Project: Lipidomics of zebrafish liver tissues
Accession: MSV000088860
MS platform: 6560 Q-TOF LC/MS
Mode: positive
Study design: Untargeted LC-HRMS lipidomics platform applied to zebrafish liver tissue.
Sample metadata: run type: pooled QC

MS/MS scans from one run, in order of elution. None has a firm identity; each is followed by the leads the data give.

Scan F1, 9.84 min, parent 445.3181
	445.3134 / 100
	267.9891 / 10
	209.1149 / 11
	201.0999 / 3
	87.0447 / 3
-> C22H46NaO7+; most likely C22H46O7 as [M+Na]+. No structure assigned. This ion alone may not settle the call.
Peak assignments: m/z 445.3134 C22H46NaO7+ precursor; m/z 87.0447 C4H7O2+

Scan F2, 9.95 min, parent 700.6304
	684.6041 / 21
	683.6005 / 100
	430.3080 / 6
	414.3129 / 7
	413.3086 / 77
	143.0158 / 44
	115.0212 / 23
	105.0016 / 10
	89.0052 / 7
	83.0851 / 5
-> Tentative composition C42H86NO4S+.
Peak assignments: m/z 683.6005 C42H83O4S+; m/z 143.0158 C6H7O2S+; m/z 115.0212 C5H7OS+; m/z 89.0052 C3H5OS+; m/z 83.0851 C6H11+
Structure candidates for C42H82O4S [M+NH4]+, most likely first: octadecyl 3-(3-octadecoxy-3-oxopropyl)sulfanylpropanoate, CCCCCCCCCCCCCCCCCCOC(=O)CCSCCC(=O)OCCCCCCCCCCCCCCCCCC 0.44; none of these 0.56

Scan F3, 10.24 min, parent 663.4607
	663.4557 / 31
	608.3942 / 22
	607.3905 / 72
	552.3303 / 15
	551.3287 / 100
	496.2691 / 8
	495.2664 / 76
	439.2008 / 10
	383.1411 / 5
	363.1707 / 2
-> [M+H]+ of C42H63O4P, probably Tris(2,4-di-tert-butylphenyl)phosphate, CC(C)(C)c1ccc(OP(=O)(Oc2ccc(C(C)(C)C)cc2C(C)(C)C)Oc2ccc(C(C)(C)C)cc2C(C)(C)C)c(C(C)(C)C)c1. Likely class: Organic phosphoric acids and derivatives.
Peak assignments: m/z 663.4557 C42H64O4P+ precursor; m/z 607.3905 C38H56O4P+; m/z 551.3287 C34H48O4P+; m/z 495.2664 C30H40O4P+; m/z 439.2008 C26H32O4P+; m/z 383.1411 C22H24O4P+
Structure candidates for C42H63O4P [M+H]+, most likely first: Tris(2,4-di-tert-butylphenyl)phosphate, CC(C)(C)c1ccc(OP(=O)(Oc2ccc(C(C)(C)C)cc2C(C)(C)C)Oc2ccc(C(C)(C)C)cc2C(C)(C)C)c(C(C)(C)C)c1 0.87; none of these 0.13

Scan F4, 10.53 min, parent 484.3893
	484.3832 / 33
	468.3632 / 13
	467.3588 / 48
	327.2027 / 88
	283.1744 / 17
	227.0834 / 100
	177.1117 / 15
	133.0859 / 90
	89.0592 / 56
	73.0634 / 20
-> Composition C24H54NO8+; not identified further. Likely class: Organooxygen compounds.
Peak assignments: m/z 484.3832 C24H54NO8+ precursor; m/z 467.3588 C24H51O8+; m/z 327.2027 C14H31O8+; m/z 283.1744 C12H27O7+; m/z 177.1117 C8H17O4+; m/z 133.0859 C6H13O3+; m/z 89.0592 C4H9O2+

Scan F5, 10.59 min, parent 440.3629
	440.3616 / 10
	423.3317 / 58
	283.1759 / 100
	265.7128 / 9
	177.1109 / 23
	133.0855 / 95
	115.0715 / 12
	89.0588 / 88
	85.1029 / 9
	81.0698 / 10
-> Tentatively CCCCCCCCCCOCCOCCOCCOCCOCCOCCO or a related isomer (C22H46O7, [M+NH4]+). Likely class: Organooxygen compounds.
Peak assignments: m/z 440.3616 C22H50NO7+ precursor; m/z 423.3317 C22H47O7+; m/z 283.1759 C12H27O7+; m/z 177.1109 C8H17O4+; m/z 133.0855 C6H13O3+; m/z 89.0588 C4H9O2+; m/z 81.0698 C6H9+
Structure candidates for C22H46O7 [M+NH4]+, most likely first: CCCCCCCCCCOCCOCCOCCOCCOCCOCCO 0.42; CCCCCCCCC(C)OCCOCCOCCOCCOCCOCCO (in silico) 0.05; CCCCCC(CCC)COCCOCCOCCOCCOCCOCCO 0.05; none of these 0.48

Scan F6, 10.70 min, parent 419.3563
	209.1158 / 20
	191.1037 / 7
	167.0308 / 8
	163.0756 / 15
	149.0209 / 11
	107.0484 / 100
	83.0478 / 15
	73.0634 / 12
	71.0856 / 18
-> Tentative composition C27H47O3+. The call may need more than this one scan.
Peak assignments: m/z 209.1158 C12H17O3+; m/z 163.0756 C10H11O2+; m/z 107.0484 C7H7O+; m/z 71.0856 C5H11+
Structure candidates for C27H46O3 [M+H]+, most likely first: octadecyl 3-(4-hydroxyphenyl)propanoate, CCCCCCCCCCCCCCCCCCOC(=O)CCc1ccc(O)cc1 0.17; none of these 0.83

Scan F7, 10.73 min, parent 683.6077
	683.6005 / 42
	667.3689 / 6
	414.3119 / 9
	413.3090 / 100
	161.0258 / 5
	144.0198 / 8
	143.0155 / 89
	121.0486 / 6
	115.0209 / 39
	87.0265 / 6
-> Tentatively octadecyl 3-(3-octadecoxy-3-oxopropyl)sulfanylpropanoate, CCCCCCCCCCCCCCCCCCOC(=O)CCSCCC(=O)OCCCCCCCCCCCCCCCCCC or a related isomer (C42H82O4S, [M+H]+).
Peak assignments: m/z 683.6005 C42H83O4S+ precursor; m/z 413.3090 C24H45O3S+; m/z 161.0258 C6H9O3S+; m/z 143.0155 C6H7O2S+; m/z 121.0486 C4H9O4+; m/z 115.0209 C5H7OS+; m/z 87.0265 C4H7S+
Structure candidates for C42H82O4S [M+H]+, most likely first: octadecyl 3-(3-octadecoxy-3-oxopropyl)sulfanylpropanoate, CCCCCCCCCCCCCCCCCCOC(=O)CCSCCC(=O)OCCCCCCCCCCCCCCCCCC 0.61; none of these 0.39

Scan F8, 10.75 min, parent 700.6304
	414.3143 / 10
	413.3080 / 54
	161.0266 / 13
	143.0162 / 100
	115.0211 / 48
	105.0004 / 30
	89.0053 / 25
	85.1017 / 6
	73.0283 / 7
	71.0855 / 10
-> Tentative composition C42H86NO4S+.
Peak assignments: m/z 161.0266 C6H9O3S+; m/z 143.0162 C6H7O2S+; m/z 115.0211 C5H7OS+; m/z 105.0004 C3H5O2S+; m/z 89.0053 C3H5OS+; m/z 85.1017 C6H13+; m/z 73.0283 C3H5O2+; m/z 71.0855 C5H11+
Structure candidates for C42H82O4S [M+NH4]+, most likely first: octadecyl 3-(3-octadecoxy-3-oxopropyl)sulfanylpropanoate, CCCCCCCCCCCCCCCCCCOC(=O)CCSCCC(=O)OCCCCCCCCCCCCCCCCCC 0.30; CC(C)CCCCCCCCCCCCCCCOC(=O)CCSCCC(=O)OCCCCCCCCCCCCCCCC(C)C 0.06; none of these 0.64

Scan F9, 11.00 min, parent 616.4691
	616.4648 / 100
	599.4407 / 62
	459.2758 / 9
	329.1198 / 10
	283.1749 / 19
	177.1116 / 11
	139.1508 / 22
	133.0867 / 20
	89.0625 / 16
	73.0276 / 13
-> Tentative composition C30H66NO11+. A better scan would help confirm this.

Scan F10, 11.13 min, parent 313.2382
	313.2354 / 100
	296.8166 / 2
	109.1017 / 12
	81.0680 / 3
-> Tentative composition C18H33O4+.
Peak assignments: m/z 313.2354 C18H33O4+ precursor; m/z 109.1017 C8H13+

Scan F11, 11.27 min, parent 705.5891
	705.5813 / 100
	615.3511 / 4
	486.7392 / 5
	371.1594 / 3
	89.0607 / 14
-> Tentative composition C42H82NaO4S+. This ion alone may not settle the call.

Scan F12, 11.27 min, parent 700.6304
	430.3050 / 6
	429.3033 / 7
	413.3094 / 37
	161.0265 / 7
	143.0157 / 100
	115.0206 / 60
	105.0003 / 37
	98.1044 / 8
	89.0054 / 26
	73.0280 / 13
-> Tentative composition C42H86NO4S+.
Peak assignments: m/z 161.0265 C6H9O3S+; m/z 143.0157 C6H7O2S+; m/z 115.0206 C5H7OS+; m/z 105.0003 C3H5O2S+; m/z 89.0054 C3H5OS+; m/z 73.0280 C3H5O2+
Structure candidates for C42H82O4S [M+NH4]+, most likely first: octadecyl 3-(3-octadecoxy-3-oxopropyl)sulfanylpropanoate, CCCCCCCCCCCCCCCCCCOC(=O)CCSCCC(=O)OCCCCCCCCCCCCCCCCCC 0.30; CC(C)CCCCCCCCCCCCCCCOC(=O)CCSCCC(=O)OCCCCCCCCCCCCCCCC(C)C 0.06; none of these 0.64

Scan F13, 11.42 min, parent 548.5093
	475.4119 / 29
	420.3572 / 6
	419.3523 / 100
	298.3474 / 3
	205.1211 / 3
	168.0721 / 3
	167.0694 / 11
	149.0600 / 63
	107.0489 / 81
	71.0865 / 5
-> [M+NH4]+ of C35H62O3; probably Irganox 1076, CCCCCCCCCCCCCCCCCCOC(=O)CCc1cc(C(C)(C)C)c(O)c(C(C)(C)C)c1 or a near isomer. Likely class: Fatty Acyls.
Peak assignments: m/z 475.4119 C31H55O3+; m/z 419.3523 C27H47O3+; m/z 167.0694 C9H11O3+; m/z 149.0600 C9H9O2+; m/z 107.0489 C7H7O+; m/z 71.0865 C5H11+
Structure candidates for C35H62O3 [M+NH4]+, most likely first: Irganox 1076, CCCCCCCCCCCCCCCCCCOC(=O)CCc1cc(C(C)(C)C)c(O)c(C(C)(C)C)c1 0.72; octadecyl 3-(2,3-ditert-butyl-4-hydroxyphenyl)propanoate, CCCCCCCCCCCCCCCCCCOC(=O)CCc1ccc(O)c(C(C)(C)C)c1C(C)(C)C 0.05; none of these 0.23

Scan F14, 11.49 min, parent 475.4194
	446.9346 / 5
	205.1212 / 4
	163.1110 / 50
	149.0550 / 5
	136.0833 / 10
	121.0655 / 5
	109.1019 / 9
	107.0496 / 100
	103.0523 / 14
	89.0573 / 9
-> C31H55O3+; most likely C31H54O3 as [M+H]+. No structure assigned. Likely class: Fatty Acyls. A better scan would help confirm this.
Peak assignments: m/z 205.1212 C13H17O2+; m/z 163.1110 C11H15O+; m/z 121.0655 C8H9O+; m/z 109.1019 C8H13+; m/z 107.0496 C7H7O+
Structure candidates for C31H54O3 [M+H]+, most likely first: CCCCCCCCCCCCCCCCCCCCCCOC(=O)CCc1ccc(O)cc1 (in silico) 0.13; octadecyl 3-(3-tert-butyl-4-hydroxyphenyl)propanoate, CCCCCCCCCCCCCCCCCCOC(=O)CCc1ccc(O)c(C(C)(C)C)c1 0.05; none of these 0.82

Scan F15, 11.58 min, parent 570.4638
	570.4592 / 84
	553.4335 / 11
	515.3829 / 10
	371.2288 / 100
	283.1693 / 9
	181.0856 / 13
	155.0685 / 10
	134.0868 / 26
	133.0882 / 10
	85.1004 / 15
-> C29H64NO9+; most likely C29H60O9 as [M+NH4]+. No structure assigned. Likely class: Organooxygen compounds. A better scan would help confirm this.
Peak assignments: m/z 570.4592 C29H64NO9+ precursor; m/z 553.4335 C29H61O9+; m/z 371.2288 C16H35O9+; m/z 181.0856 C10H13O3+; m/z 85.1004 C6H13+
Structure candidates for C29H60O9 [M+NH4]+, most likely first: CCCCCCCCCCCC(C)OCCOCCOCCOCCOCCOCCOCCOCCO 0.23; CCCCCCCCCCCCCOCCOCCOCCOCCOCCOCCOCCOCCO 0.13; CCCCCCCCCCC(CC)OCCOCCOCCOCCOCCOCCOCCOCCO (in silico) 0.03; CCCCCCC(CCCCCC)OCCOCCOCCOCCOCCOCCOCCOCCO (in silico) 0.03; none of these 0.58

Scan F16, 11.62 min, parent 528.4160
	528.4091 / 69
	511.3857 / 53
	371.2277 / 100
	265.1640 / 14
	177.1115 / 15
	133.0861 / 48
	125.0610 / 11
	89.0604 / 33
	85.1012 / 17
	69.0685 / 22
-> Tentatively CCCCCCCCCCOCCOCCOCCOCCOCCOCCOCCOCCO or a related isomer (C26H54O9, [M+NH4]+). Likely class: Organooxygen compounds.
Peak assignments: m/z 528.4091 C26H58NO9+ precursor; m/z 511.3857 C26H55O9+; m/z 371.2277 C16H35O9+; m/z 265.1640 C12H25O6+; m/z 177.1115 C8H17O4+; m/z 133.0861 C6H13O3+; m/z 89.0604 C4H9O2+; m/z 85.1012 C6H13+
Structure candidates for C26H54O9 [M+NH4]+, most likely first: CCCCCCCCCCOCCOCCOCCOCCOCCOCCOCCOCCO 0.57; CC(C)CCCCCCCOCCOCCOCCOCCOCCOCCOCCOCCO 0.04; none of these 0.39

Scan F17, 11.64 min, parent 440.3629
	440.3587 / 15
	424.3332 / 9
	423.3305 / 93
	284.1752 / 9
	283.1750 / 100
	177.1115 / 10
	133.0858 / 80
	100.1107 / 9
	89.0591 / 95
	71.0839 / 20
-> Tentatively CCCCCCCCCCOCCOCCOCCOCCOCCOCCO or a related isomer (C22H46O7, [M+NH4]+). Likely class: Organooxygen compounds.
Peak assignments: m/z 440.3587 C22H50NO7+ precursor; m/z 423.3305 C22H47O7+; m/z 283.1750 C12H27O7+; m/z 177.1115 C8H17O4+; m/z 133.0858 C6H13O3+; m/z 89.0591 C4H9O2+
Structure candidates for C22H46O7 [M+NH4]+, most likely first: CCCCCCCCCCOCCOCCOCCOCCOCCOCCO 0.42; CCCCCCCCC(C)OCCOCCOCCOCCOCCOCCO (in silico) 0.05; CCCCCC(CCC)COCCOCCOCCOCCOCCOCCO 0.05; none of these 0.48

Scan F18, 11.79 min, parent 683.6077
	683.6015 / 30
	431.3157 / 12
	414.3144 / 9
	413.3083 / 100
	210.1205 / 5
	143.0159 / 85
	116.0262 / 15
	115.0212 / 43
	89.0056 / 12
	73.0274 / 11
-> Tentatively octadecyl 3-(3-octadecoxy-3-oxopropyl)sulfanylpropanoate, CCCCCCCCCCCCCCCCCCOC(=O)CCSCCC(=O)OCCCCCCCCCCCCCCCCCC or a related isomer (C42H82O4S, [M+H]+).
Peak assignments: m/z 683.6015 C42H83O4S+ precursor; m/z 431.3157 C24H47O4S+; m/z 413.3083 C24H45O3S+; m/z 143.0159 C6H7O2S+; m/z 115.0212 C5H7OS+; m/z 89.0056 C3H5OS+; m/z 73.0274 C3H5O2+
Structure candidates for C42H82O4S [M+H]+, most likely first: octadecyl 3-(3-octadecoxy-3-oxopropyl)sulfanylpropanoate, CCCCCCCCCCCCCCCCCCOC(=O)CCSCCC(=O)OCCCCCCCCCCCCCCCCCC 0.61; none of these 0.39

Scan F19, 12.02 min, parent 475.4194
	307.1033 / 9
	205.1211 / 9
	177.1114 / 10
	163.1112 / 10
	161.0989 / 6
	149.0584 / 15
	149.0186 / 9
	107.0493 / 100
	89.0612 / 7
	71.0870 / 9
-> Tentatively octadecyl 3-(3-tert-butyl-4-hydroxyphenyl)propanoate, CCCCCCCCCCCCCCCCCCOC(=O)CCc1ccc(O)c(C(C)(C)C)c1 or a related isomer (C31H54O3, [M+H]+). Likely class: Fatty Acyls. A better scan would help confirm this.
Peak assignments: m/z 205.1211 C13H17O2+; m/z 163.1112 C11H15O+; m/z 107.0493 C7H7O+
Structure candidates for C31H54O3 [M+H]+, most likely first: octadecyl 3-(3-tert-butyl-4-hydroxyphenyl)propanoate, CCCCCCCCCCCCCCCCCCOC(=O)CCc1ccc(O)c(C(C)(C)C)c1 0.31; tetradecyl 3-(3,5-ditert-butyl-4-hydroxyphenyl)propanoate, CCCCCCCCCCCCCCOC(=O)CCc1cc(C(C)(C)C)c(O)c(C(C)(C)C)c1 0.04; none of these 0.65

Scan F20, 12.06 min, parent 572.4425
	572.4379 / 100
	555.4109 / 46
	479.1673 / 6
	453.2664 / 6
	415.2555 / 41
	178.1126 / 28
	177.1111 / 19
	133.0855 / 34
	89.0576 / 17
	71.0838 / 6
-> C28H62NO10+; most likely C28H58O10 as [M+NH4]+. No structure assigned. Likely class: Organooxygen compounds. A better scan would help confirm this.
Peak assignments: m/z 572.4379 C28H62NO10+ precursor; m/z 555.4109 C28H59O10+; m/z 415.2555 C18H39O10+; m/z 177.1111 C8H17O4+; m/z 133.0855 C6H13O3+
Structure candidates for C28H58O10 [M+NH4]+, most likely first: CCCCCCCCCCOCCOCCOCCOCCOCCOCCOCCOCCOCCO 0.48; none of these 0.52

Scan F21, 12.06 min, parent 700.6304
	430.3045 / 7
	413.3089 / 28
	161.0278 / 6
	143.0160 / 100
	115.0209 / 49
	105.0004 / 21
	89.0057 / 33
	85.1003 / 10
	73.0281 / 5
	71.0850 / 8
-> Tentative composition C42H86NO4S+.
Peak assignments: m/z 143.0160 C6H7O2S+; m/z 115.0209 C5H7OS+; m/z 105.0004 C3H5O2S+; m/z 89.0057 C3H5OS+; m/z 85.1003 C6H13+; m/z 73.0281 C3H5O2+; m/z 71.0850 C5H11+
Structure candidates for C42H82O4S [M+NH4]+, most likely first: octadecyl 3-(3-octadecoxy-3-oxopropyl)sulfanylpropanoate, CCCCCCCCCCCCCCCCCCOC(=O)CCSCCC(=O)OCCCCCCCCCCCCCCCCCC 0.30; CC(C)CCCCCCCCCCCCCCCOC(=O)CCSCCC(=O)OCCCCCCCCCCCCCCCC(C)C 0.06; none of these 0.64

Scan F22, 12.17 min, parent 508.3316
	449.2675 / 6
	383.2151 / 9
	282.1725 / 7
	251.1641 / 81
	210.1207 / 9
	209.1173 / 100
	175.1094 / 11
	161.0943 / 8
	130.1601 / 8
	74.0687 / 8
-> C28H46NO7+; most likely C28H42O7 as [M+NH4]+. No structure assigned. Likely class: Benzene and substituted derivatives. A better scan would help confirm this.
Peak assignments: m/z 251.1641 C15H23O3+; m/z 209.1173 C12H17O3+
Structure candidates for C28H42O7 [M+NH4]+, most likely first: COCC(C)OCC(O)COc1ccc(C(C)(C)c2ccc(OCC(O)COC(C)C)cc2)cc1 (in silico) 0.14; none of these 0.86

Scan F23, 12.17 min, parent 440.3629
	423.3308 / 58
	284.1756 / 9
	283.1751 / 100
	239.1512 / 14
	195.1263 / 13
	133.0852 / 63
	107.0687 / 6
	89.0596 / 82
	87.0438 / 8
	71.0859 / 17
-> Tentatively CCCCCCCCCCOCCOCCOCCOCCOCCOCCO or a related isomer (C22H46O7, [M+NH4]+). Likely class: Organooxygen compounds.
Peak assignments: m/z 423.3308 C22H47O7+; m/z 283.1751 C12H27O7+; m/z 195.1263 C11H17NO2+•; m/z 133.0852 C6H13O3+; m/z 89.0596 C4H9O2+; m/z 87.0438 C4H7O2+; m/z 71.0859 C5H11+
Structure candidates for C22H46O7 [M+NH4]+, most likely first: CCCCCCCCCCOCCOCCOCCOCCOCCOCCO 0.42; CCCCCCCCC(C)OCCOCCOCCOCCOCCOCCO (in silico) 0.05; CCCCCC(CCC)COCCOCCOCCOCCOCCOCCO 0.05; none of these 0.48

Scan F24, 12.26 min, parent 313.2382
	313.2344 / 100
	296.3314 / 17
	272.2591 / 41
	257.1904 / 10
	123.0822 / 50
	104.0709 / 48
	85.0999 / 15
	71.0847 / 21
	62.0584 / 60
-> Fragments with one fitting formula: 104.0709 C4H10NO2+, 71.0847 C5H11+.

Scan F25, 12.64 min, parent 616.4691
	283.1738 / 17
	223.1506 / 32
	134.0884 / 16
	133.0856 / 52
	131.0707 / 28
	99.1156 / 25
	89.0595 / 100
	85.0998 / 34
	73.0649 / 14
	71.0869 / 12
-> Tentatively CCCCCCCCCCOCCOCCOCCOCCOCCOCCOCCOCCOCCOCCO or a related isomer (C30H62O11, [M+NH4]+).
Peak assignments: m/z 283.1738 C12H27O7+; m/z 133.0856 C6H13O3+; m/z 131.0707 C6H11O3+; m/z 89.0595 C4H9O2+; m/z 73.0649 C4H9O+
Structure candidates for C30H62O11 [M+NH4]+, most likely first: CCCCCCCCCCOCCOCCOCCOCCOCCOCCOCCOCCOCCOCCO 0.59; CCCCCCCCCCCCOOCCOCCOCCOCCOCCOCCOCCOCCOCCO 0.10; CCCCCOCCOCCOCCOCCOCCOCCOCCOCCOCCOCCOCCCCC 0.03; none of these 0.28

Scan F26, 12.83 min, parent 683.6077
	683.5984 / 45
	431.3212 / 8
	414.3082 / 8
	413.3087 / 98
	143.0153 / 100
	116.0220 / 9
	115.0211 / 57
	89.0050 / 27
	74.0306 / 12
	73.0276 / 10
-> Tentatively octadecyl 3-(3-octadecoxy-3-oxopropyl)sulfanylpropanoate, CCCCCCCCCCCCCCCCCCOC(=O)CCSCCC(=O)OCCCCCCCCCCCCCCCCCC or a related isomer (C42H82O4S, [M+H]+).
Peak assignments: m/z 683.5984 C42H83O4S+ precursor; m/z 431.3212 C24H47O4S+; m/z 413.3087 C24H45O3S+; m/z 143.0153 C6H7O2S+; m/z 115.0211 C5H7OS+; m/z 89.0050 C3H5OS+; m/z 73.0276 C3H5O2+
Structure candidates for C42H82O4S [M+H]+, most likely first: octadecyl 3-(3-octadecoxy-3-oxopropyl)sulfanylpropanoate, CCCCCCCCCCCCCCCCCCOC(=O)CCSCCC(=O)OCCCCCCCCCCCCCCCCCC 0.61; none of these 0.39

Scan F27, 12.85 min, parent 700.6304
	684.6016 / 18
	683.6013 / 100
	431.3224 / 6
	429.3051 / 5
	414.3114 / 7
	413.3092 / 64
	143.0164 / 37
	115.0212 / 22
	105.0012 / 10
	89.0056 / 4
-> Tentative composition C42H86NO4S+.
Peak assignments: m/z 683.6013 C42H83O4S+; m/z 143.0164 C6H7O2S+; m/z 115.0212 C5H7OS+; m/z 105.0012 C3H5O2S+; m/z 89.0056 C3H5OS+
Structure candidates for C42H82O4S [M+NH4]+, most likely first: octadecyl 3-(3-octadecoxy-3-oxopropyl)sulfanylpropanoate, CCCCCCCCCCCCCCCCCCOC(=O)CCSCCC(=O)OCCCCCCCCCCCCCCCCCC 0.44; none of these 0.56

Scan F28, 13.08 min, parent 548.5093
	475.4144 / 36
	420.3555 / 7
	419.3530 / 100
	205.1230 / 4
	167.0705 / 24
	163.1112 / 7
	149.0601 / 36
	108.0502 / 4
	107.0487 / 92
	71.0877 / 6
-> [M+NH4]+ of C35H62O3; probably Irganox 1076, CCCCCCCCCCCCCCCCCCOC(=O)CCc1cc(C(C)(C)C)c(O)c(C(C)(C)C)c1 or a near isomer. Likely class: Fatty Acyls.
Peak assignments: m/z 475.4144 C31H55O3+; m/z 419.3530 C27H47O3+; m/z 167.0705 C9H11O3+; m/z 163.1112 C11H15O+; m/z 149.0601 C9H9O2+; m/z 107.0487 C7H7O+
Structure candidates for C35H62O3 [M+NH4]+, most likely first: Irganox 1076, CCCCCCCCCCCCCCCCCCOC(=O)CCc1cc(C(C)(C)C)c(O)c(C(C)(C)C)c1 0.72; octadecyl 3-(2,3-ditert-butyl-4-hydroxyphenyl)propanoate, CCCCCCCCCCCCCCCCCCOC(=O)CCc1ccc(O)c(C(C)(C)C)c1C(C)(C)C 0.05; none of these 0.23

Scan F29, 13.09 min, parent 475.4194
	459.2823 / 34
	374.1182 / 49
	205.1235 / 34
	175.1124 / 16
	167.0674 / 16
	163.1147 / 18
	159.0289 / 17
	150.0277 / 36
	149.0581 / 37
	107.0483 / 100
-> Composition C31H55O3+; not identified further. A better scan would help confirm this. Much of the strong signal is not assigned to this ion.

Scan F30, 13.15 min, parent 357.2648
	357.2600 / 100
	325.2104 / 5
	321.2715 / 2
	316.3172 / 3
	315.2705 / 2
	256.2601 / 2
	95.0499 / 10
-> Composition C18H38NaO5+; not identified further. This ion alone may not settle the call.
